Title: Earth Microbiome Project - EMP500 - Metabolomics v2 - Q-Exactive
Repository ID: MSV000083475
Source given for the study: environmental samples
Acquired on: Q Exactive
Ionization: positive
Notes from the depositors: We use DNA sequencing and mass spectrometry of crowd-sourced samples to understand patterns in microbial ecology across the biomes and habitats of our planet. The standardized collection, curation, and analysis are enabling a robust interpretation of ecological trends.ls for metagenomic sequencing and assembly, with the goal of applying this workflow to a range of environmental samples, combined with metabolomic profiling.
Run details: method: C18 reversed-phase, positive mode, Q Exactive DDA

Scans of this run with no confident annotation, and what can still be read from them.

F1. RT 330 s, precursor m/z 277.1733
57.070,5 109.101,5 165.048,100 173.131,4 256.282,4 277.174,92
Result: Ion C16H25N2S+, likely [M+H]+ of C16H24N2S; structure open. Confidence 0.78.
Annotated peaks: 57.070: C4H9+; 109.101: C8H13+; 165.048: C8H9N2S+; 277.174: precursor

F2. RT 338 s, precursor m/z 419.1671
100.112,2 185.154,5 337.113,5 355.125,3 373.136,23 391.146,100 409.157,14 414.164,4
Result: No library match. Formula candidates: C17H27N2O10+ (score 0.09, explains 69%).

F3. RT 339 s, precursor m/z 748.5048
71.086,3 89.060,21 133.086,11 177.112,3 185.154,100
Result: Tentatively CCCCCCCCC(=O)OCCOCCOCCOCCOCCOCCOCCOCCOCCOCCOCCOCCOCCO (C35H70O15, [M+NH4]+). Confidence 0.64.
Annotated peaks: 89.060: C4H9O2+; 133.086: C6H13O3+; 185.154: C11H21O2+
Possible structures for C35H70O15 [M+NH4]+ (probability): CCCCCCCCC(=O)OCCOCCOCCOCCOCCOCCOCCOCCOCCOCCOCCOCCOCCO (0.64); something else (0.36)
